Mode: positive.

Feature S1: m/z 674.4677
strong (25-100%): 199.1696 [C12H23O2+]
medium (5-25%): 89.0597 [C4H9O2+],133.0861 [C6H13O3+],200.1729
[M+NH4]+ of C32H64O13, probably CCCCCCCCCC(=O)OCCOCCOCCOCCOCCOCCOCCOCCOCCOCCOCCO. Class: Fatty Acyls. Retention 5.1 min.
Structure candidates for C32H64O13 [M+NH4]+, most likely first: CCCCCCCCCC(=O)OCCOCCOCCOCCOCCOCCOCCOCCOCCOCCOCCO: 0.75; none of these: 0.25

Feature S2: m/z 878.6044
strong (25-100%): 227.2004 [C14H27O2+]
medium (5-25%): 89.0597 [C4H9O2+],133.0861 [C6H13O3+],228.2037
weak (0-5%): 87.0440 [C4H7O2+],177.1122
Likely CCCCCCCCCCCC(=O)OCCOCCOCCOCCOCCOCCOCCOCCOCCOCCOCCOCCOCCOCCOCCO or a close isomer (C42H84O17, [M+NH4]+). Class: Fatty Acyls. Retention 5.6 min.
Structure candidates for C42H84O17 [M+NH4]+, most likely first: CCCCCCCCCCCC(=O)OCCOCCOCCOCCOCCOCCOCCOCCOCCOCCOCCOCCOCCOCCOCCO: 0.76; none of these: 0.24

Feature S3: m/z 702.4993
strong (25-100%): 227.2003 [C14H27O2+]
medium (5-25%): 89.0596 [C4H9O2+],133.0860 [C6H13O3+],228.2037
weak (0-5%): 177.1121
Likely CCCCCCCCCCCC(=O)OCCOCCOCCOCCOCCOCCOCCOCCOCCOCCOCCO or a close isomer (C34H68O13, [M+NH4]+). Class: Fatty Acyls. Retention 5.7 min.
Structure candidates for C34H68O13 [M+NH4]+, most likely first: CCCCCCCCCCCC(=O)OCCOCCOCCOCCOCCOCCOCCOCCOCCOCCOCCO: 0.76; none of these: 0.24

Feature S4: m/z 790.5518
strong (25-100%): 227.2004 [C14H27O2+]
medium (5-25%): 89.0597 [C4H9O2+],133.0861 [C6H13O3+],228.2038
weak (0-5%): 87.0441,177.1123
Likely CCCCCCCCCCCC(=O)OCCOCCOCCOCCOCCOCCOCCOCCOCCOCCOCCOCCOCCO or a close isomer (C38H76O15, [M+NH4]+). Class: Fatty Acyls. Retention 5.6 min.
Structure candidates for C38H76O15 [M+NH4]+, most likely first: CCCCCCCCCCCC(=O)OCCOCCOCCOCCOCCOCCOCCOCCOCCOCCOCCOCCOCCO: 0.73; none of these: 0.27

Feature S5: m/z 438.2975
strong (25-100%): 89.0597,266.2841 [C18H36N+],284.2946 [C18H38NO+],420.2883 [C21H43NO5P+ loss of H2O],438.2988 [precursor]
medium (5-25%): 84.0808 [C5H10N+],90.9766,133.0862,267.2872,285.2975
Likely formula C21H44NO6P ([M+H]+, ion C21H45NO6P+). Class: Glycerophospholipids. Retention 5.4 min.
Structure candidates for C21H44NO6P [M+H]+, most likely first: CCCCCCCCCCCCCC=CCC(N)COP(=O)(O)OCC(O)CO (in silico): 0.09; CCCCCCCCCCCCCCC=CNCCOP(=O)(O)OCC(O)CO (in silico): 0.03; none of these: 0.88

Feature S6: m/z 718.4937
strong (25-100%): 199.1695 [C12H23O2+]
medium (5-25%): 89.0597 [C4H9O2+],133.0861 [C6H13O3+],200.1729
weak (0-5%): 87.0440
Tentatively CCCCCCCCCC(=O)OCCOCCOCCOCCOCCOCCOCCOCCOCCOCCOCCOCCO (C34H68O14, [M+NH4]+). Class: Fatty Acyls. Retention 5.1 min.
Structure candidates for C34H68O14 [M+NH4]+, most likely first: CCCCCCCCCC(=O)OCCOCCOCCOCCOCCOCCOCCOCCOCCOCCOCCOCCO: 0.63; none of these: 0.37

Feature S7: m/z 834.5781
strong (25-100%): 227.2004 [C14H27O2+]
medium (5-25%): 89.0597 [C4H9O2+],133.0861 [C6H13O3+],228.2038
weak (0-5%): 87.0440,177.1122
Likely CCCCCCCCCCCC(=O)OCCOCCOCCOCCOCCOCCOCCOCCOCCOCCOCCOCCOCCOCCO or a close isomer (C40H80O16, [M+NH4]+). Class: Fatty Acyls. Retention 5.6 min.
Structure candidates for C40H80O16 [M+NH4]+, most likely first: CCCCCCCCCCCC(=O)OCCOCCOCCOCCOCCOCCOCCOCCOCCOCCOCCOCCOCCOCCO: 0.75; none of these: 0.25

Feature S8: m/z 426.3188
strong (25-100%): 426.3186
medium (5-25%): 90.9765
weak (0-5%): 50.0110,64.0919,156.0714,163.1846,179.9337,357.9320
Best ion formula, uncertain: C22H45NNaO5+. This ion alone may not settle the call. Retention 5.5 min.

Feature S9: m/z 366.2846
strong (25-100%): 199.1695 [C12H23O2+]
medium (5-25%): 98.9841,200.1728
weak (0-5%): 69.0701,90.9766
[M+NH4]+ of C18H36O6; a weak lead is 2-[2-[2-(2-hydroxyethoxy)ethoxy]ethoxy]ethyl decanoate, CCCCCCCCCC(=O)OCCOCCOCCOCCO or something close to it. Class: Fatty Acyls. Retention 5.2 min.
Structure candidates for C18H36O6 [M+NH4]+, most likely first: 2-[2-[2-(2-hydroxyethoxy)ethoxy]ethoxy]ethyl decanoate, CCCCCCCCCC(=O)OCCOCCOCCOCCO: 0.41; none of these: 0.59

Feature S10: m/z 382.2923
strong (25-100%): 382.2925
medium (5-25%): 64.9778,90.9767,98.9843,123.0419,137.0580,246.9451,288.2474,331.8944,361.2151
Composition C20H41NNaO4+; not identified further. This ion alone may not settle the call. Retention 5.6 min.

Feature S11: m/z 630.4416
strong (25-100%): 199.1695 [C12H23O2+]
medium (5-25%): 89.0596 [C4H9O2+],133.0861 [C6H13O3+],200.1729
[M+NH4]+ of C30H60O12, probably CCCCCCCCCC(=O)OCCOCCOCCOCCOCCOCCOCCOCCOCCOCCO. Class: Fatty Acyls. Retention 5.1 min.
Structure candidates for C30H60O12 [M+NH4]+, most likely first: CCCCCCCCCC(=O)OCCOCCOCCOCCOCCOCCOCCOCCOCCOCCO: 0.74; none of these: 0.26

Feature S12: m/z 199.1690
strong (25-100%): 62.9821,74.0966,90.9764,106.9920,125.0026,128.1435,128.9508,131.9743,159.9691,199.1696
Small ions: 128.1435 C8H18N+. Retention 5.2 min.

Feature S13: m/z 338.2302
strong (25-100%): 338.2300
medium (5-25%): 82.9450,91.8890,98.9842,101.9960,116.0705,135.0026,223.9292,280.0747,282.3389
Best ion formula, uncertain: C17H33NNaO4+. This ion alone may not settle the call. Retention 5.4 min.

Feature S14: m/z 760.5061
strong (25-100%): 227.2005 [C14H27O2+]
medium (5-25%): 89.0597 [C4H9O2+],91.8892,103.0389 [C4H7O3+],133.0861 [C6H13O3+],228.2043
weak (0-5%): 424.2538,485.5203,698.7033,733.6175
[M+NH4]+ of C36H70O15; a weak lead is CCCCCCCCCCCC(=O)OCCOCCOCCOCCOCCOCCOCCOCCOCCOCCOCCOCC(=O)O or something close to it. Class: Carboxylic acids and derivatives. Retention 5.7 min.
Structure candidates for C36H70O15 [M+NH4]+, most likely first: CCCCCCCCCCCC(=O)OCCOCCOCCOCCOCCOCCOCCOCCOCCOCCOCCOCC(=O)O: 0.63; none of these: 0.37

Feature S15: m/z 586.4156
strong (25-100%): 199.1695 [C12H23O2+]
medium (5-25%): 89.0596 [C4H9O2+],133.0860 [C6H13O3+],200.1728
[M+NH4]+ of C28H56O11, probably CCCCCCCCCC(=O)OCCOCCOCCOCCOCCOCCOCCOCCOCCO. Class: Fatty Acyls. Retention 5.1 min.
Structure candidates for C28H56O11 [M+NH4]+, most likely first: CCCCCCCCCC(=O)OCCOCCOCCOCCOCCOCCOCCOCCOCCO: 0.72; none of these: 0.28

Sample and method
Organism: Homo sapiens
Mass spectrometer: Q Exactive
Preparation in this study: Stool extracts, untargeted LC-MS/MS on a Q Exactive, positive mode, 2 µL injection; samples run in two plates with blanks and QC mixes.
Run details: clinical group: schizophrenia; material: stool; method: positive mode, Q Exactive
Project: Schizophrenia and aging study
